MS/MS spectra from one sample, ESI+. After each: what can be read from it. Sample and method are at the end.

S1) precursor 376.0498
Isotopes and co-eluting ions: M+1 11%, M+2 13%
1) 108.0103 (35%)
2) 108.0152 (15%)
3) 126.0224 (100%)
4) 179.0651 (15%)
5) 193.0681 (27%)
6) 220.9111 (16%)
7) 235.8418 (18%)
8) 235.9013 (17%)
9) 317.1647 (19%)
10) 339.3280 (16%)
Formula: undetermined. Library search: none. Retention time: 494 s. CE 15.

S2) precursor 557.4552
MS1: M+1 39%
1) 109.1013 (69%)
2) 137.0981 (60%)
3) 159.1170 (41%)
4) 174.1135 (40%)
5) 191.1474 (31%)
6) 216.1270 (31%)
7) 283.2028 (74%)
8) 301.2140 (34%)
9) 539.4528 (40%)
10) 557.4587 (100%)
Tentative composition C36H61O4+. Retention time: 79 s. CE 15.

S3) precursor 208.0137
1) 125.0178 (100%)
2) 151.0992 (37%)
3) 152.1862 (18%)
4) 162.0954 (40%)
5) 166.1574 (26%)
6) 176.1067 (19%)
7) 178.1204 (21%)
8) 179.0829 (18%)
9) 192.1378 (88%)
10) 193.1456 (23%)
Formula: undetermined. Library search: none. The spectrum may be mixed. Retention time: 416 s. CE 15.

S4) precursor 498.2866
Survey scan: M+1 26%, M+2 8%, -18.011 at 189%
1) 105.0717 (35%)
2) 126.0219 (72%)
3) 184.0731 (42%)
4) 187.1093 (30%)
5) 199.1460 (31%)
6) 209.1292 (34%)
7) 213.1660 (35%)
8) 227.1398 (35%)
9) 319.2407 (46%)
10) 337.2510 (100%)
Formula: undetermined. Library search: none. Retention time: 293 s. CE 15.

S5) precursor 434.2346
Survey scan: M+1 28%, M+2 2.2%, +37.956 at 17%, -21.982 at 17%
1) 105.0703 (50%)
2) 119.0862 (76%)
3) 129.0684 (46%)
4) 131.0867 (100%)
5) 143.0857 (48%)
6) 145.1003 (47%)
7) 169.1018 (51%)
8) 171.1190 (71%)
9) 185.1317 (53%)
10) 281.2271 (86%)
Tentatively the lipid FA 22:7 amide of taurine (C24H35NO4S, [M+H]+). (p = 0.85). Retention time: 89 s. CE 15.
Assigned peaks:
- m/z 105.0703 C8H9+
- m/z 119.0862 C9H11+
- m/z 131.0867 C10H11+
- m/z 143.0857 C11H11+
- m/z 145.1003 C11H13+
- m/z 169.1018 C13H13+
- m/z 185.1317 C14H17+
- m/z 281.2271 C21H29+

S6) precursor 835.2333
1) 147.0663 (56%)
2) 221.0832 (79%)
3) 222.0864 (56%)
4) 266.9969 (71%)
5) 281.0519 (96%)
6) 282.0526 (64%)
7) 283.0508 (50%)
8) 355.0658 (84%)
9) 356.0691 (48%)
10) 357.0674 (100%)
Likely siloxane background ion. (p = 0.95) The spectrum may be mixed. Retention time: 325 s. CE 15.

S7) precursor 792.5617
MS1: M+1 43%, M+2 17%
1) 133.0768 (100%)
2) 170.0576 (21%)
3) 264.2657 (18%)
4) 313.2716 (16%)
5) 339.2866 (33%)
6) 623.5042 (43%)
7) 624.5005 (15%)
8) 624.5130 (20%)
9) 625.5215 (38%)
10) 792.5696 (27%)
Formula: undetermined. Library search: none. Retention time: 91 s. CE 15.

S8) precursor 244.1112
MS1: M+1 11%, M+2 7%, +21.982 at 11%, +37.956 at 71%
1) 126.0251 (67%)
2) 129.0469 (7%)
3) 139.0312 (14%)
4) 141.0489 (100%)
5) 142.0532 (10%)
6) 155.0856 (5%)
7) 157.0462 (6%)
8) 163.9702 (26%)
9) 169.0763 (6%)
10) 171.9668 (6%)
[M+H]+ of C10H17N3O2S, probably S-methyl-ergothioneine, CSc1ncc(CC(C(=O)[O-])[N+](C)(C)C)[nH]1. (p = 0.71). Retention time: 467 s. CE 15.
Assigned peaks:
- m/z 126.0251 C5H6N2S+•
- m/z 141.0489 C6H9N2S+
Candidates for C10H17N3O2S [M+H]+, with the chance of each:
- S-methyl-ergothioneine, CSc1ncc(CC(C(=O)[O-])[N+](C)(C)C)[nH]1 (71%)
- something else (29%)

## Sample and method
Mass spectrometer: Waters SYNAPT G2-S
